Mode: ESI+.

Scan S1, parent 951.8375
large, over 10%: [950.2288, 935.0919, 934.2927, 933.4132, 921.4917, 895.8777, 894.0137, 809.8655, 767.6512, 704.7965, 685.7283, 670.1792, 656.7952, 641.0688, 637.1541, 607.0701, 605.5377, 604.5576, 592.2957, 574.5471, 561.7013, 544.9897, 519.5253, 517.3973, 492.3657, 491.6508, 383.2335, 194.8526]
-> Ion formula probably C61H111N2O5+. This ion alone may not settle the call. Elutes at 4291 s.

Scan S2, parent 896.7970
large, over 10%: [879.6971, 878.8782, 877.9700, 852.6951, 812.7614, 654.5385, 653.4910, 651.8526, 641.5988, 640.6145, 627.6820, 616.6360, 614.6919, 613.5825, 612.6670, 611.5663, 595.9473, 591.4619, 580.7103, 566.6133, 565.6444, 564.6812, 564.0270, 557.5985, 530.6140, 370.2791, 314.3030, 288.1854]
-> Ion formula probably C56H107NNaO5+. This ion alone may not settle the call. Elutes at 4302 s.

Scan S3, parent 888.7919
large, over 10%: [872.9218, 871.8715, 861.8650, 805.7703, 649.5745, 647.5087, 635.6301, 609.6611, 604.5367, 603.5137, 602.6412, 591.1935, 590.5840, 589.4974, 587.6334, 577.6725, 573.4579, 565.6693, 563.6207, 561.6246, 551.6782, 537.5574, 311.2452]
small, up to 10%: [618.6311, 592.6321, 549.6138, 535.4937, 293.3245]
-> Ion formula probably C56H106NO6+. Elutes at 4244 s.

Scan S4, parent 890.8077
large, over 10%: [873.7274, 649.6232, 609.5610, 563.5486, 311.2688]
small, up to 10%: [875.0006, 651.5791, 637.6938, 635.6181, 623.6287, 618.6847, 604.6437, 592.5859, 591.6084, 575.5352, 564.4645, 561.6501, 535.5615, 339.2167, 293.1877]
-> Ion formula probably C56H108NO6+. Elutes at 4282 s.

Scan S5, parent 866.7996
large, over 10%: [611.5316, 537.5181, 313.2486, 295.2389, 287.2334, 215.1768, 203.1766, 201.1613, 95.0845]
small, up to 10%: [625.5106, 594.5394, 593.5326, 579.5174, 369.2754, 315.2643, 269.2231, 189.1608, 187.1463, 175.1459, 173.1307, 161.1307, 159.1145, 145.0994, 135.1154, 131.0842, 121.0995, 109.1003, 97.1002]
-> Ion formula probably C54H106NO6+. Elutes at 4292 s.

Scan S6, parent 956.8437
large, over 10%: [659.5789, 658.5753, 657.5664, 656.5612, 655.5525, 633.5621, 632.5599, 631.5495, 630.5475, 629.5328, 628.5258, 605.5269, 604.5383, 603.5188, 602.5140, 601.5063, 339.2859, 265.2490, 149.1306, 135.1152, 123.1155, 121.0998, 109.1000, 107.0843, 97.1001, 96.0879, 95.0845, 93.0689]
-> Ion formula probably C61H112NO6+. What was isolated is the M+2 isotope of that ion. Estimated probability 0.81. Elutes at 4284 s.

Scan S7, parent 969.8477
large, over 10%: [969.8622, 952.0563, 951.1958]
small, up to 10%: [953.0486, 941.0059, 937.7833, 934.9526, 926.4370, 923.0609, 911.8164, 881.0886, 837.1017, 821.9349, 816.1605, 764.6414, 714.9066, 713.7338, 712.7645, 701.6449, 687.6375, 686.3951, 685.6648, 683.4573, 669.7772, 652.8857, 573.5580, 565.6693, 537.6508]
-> Ion formula probably C61H113N2O6+. This ion alone may not settle the call. Elutes at 4277 s.

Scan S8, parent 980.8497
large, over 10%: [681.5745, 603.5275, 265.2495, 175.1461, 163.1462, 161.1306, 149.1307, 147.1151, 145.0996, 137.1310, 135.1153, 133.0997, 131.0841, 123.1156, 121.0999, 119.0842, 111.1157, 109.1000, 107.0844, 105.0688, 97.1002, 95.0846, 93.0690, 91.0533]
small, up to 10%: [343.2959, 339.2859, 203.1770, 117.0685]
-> Fragments with one fitting formula: 163.1462 C12H19+, 161.1306 C12H17+, 149.1307 C11H17+, 147.1151 C11H15+, 145.0996 C11H13+, 137.1310 C10H17+, 135.1153 C10H15+, 133.0997 C10H13+, 131.0841 C10H11+, 123.1156 C9H15+, 121.0999 C9H13+, 119.0842 C9H11+, 117.0685 C9H9+, 111.1157 C8H15+, 109.1000 C8H13+, 107.0844 C8H11+, 105.0688 C8H9+, 97.1002 C7H13+, 95.0846 C7H11+, 93.0690 C7H9+, 91.0533 C7H7+. Possible markers: 91.0533 (benzyl or tropylium). Elutes at 4289 s.

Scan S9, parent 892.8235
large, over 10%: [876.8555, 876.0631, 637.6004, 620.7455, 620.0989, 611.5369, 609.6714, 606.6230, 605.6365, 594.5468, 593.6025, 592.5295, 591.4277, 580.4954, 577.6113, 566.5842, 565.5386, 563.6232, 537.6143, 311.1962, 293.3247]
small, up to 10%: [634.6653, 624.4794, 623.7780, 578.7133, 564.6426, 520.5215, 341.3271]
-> Ion formula probably C56H110NO6+. Elutes at 4324 s.

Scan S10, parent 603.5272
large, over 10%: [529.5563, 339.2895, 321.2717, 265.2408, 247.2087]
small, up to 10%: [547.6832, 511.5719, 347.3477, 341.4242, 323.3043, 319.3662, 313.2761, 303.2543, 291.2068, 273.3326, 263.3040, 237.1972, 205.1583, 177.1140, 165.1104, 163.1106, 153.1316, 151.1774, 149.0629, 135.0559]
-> Composition C39H71O4+; not identified further. A better scan would help confirm this. Much of the strong signal is not assigned to this ion. Elutes at 4321 s.

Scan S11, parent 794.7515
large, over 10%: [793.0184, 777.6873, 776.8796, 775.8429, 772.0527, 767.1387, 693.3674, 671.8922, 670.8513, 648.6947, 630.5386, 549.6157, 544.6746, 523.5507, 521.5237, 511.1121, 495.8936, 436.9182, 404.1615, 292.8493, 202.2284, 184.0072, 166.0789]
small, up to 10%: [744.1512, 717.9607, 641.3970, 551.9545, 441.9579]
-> Ion formula probably C50H100NO5+. Elutes at 4280 s.

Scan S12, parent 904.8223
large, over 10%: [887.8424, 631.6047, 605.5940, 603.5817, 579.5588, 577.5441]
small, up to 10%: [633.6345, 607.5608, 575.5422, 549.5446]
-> Ion formula probably C57H110NO6+. Elutes at 4321 s.

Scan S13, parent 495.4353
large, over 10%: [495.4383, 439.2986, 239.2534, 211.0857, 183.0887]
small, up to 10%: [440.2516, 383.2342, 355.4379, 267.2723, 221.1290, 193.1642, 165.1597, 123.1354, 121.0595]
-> Composition C31H59O4+; not identified further. A better scan would help confirm this. Much of the strong signal is not assigned to this ion. Elutes at 4259 s.

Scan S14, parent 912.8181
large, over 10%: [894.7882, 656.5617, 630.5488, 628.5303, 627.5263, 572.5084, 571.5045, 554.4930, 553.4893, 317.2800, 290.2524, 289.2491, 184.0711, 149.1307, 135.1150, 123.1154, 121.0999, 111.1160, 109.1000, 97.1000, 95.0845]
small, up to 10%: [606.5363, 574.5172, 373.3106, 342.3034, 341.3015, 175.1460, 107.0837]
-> Fragments with one fitting formula: 149.1307 C11H17+, 135.1150 C10H15+, 123.1154 C9H15+, 121.0999 C9H13+, 111.1160 C8H15+, 109.1000 C8H13+, 97.1000 C7H13+, 95.0845 C7H11+. Elutes at 4289 s.

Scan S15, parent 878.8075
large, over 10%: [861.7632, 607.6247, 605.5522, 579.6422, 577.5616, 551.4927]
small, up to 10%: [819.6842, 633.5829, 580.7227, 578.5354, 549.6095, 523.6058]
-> Ion formula probably C55H108NO6+. Elutes at 4321 s.

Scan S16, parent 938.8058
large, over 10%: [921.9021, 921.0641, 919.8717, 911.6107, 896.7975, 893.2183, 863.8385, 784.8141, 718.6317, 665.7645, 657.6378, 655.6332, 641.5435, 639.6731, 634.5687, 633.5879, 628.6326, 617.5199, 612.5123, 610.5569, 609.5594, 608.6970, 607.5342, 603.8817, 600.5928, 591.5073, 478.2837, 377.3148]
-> Composition C60H108NO6+; not identified further. A better scan would help confirm this. Elutes at 4245 s.

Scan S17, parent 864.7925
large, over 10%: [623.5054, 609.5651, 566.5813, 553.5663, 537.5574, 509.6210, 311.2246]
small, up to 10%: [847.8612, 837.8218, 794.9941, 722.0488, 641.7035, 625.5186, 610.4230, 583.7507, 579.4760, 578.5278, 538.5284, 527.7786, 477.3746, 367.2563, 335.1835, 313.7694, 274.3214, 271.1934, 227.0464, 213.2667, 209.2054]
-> Composition C54H106NO6+; not identified further. Elutes at 4281 s.

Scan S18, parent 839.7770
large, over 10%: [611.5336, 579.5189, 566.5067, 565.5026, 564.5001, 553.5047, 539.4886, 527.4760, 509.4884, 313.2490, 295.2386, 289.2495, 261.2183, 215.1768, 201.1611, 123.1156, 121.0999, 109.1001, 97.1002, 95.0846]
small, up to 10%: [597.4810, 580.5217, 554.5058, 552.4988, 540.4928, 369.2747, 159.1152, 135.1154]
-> Fragments with one fitting formula: 159.1152 C12H15+, 135.1154 C10H15+, 123.1156 C9H15+, 121.0999 C9H13+, 109.1001 C8H13+, 97.1002 C7H13+, 95.0846 C7H11+. Elutes at 4248 s.

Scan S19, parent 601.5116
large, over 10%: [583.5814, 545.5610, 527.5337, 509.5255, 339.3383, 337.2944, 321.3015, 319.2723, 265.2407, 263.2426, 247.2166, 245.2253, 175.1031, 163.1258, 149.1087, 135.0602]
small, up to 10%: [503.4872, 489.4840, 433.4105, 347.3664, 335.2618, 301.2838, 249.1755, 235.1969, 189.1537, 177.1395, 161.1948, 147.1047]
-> Ion formula probably C39H69O4+. A better scan would help confirm this. Much of the strong signal is not assigned to this ion. Elutes at 4233 s.

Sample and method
Source: Homo sapiens
Instrument: LTQ Orbitrap Velos
Study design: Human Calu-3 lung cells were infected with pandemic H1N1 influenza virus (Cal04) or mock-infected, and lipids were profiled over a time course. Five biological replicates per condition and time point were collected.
Time: 12 h
Extract: MPLEx chloroform/methanol, organic phase (lipids)
Strain: Calu-3
Material: cultured lung cells, lipid extract
Treatment: pandemic H1N1 influenza virus (Cal04)
Method: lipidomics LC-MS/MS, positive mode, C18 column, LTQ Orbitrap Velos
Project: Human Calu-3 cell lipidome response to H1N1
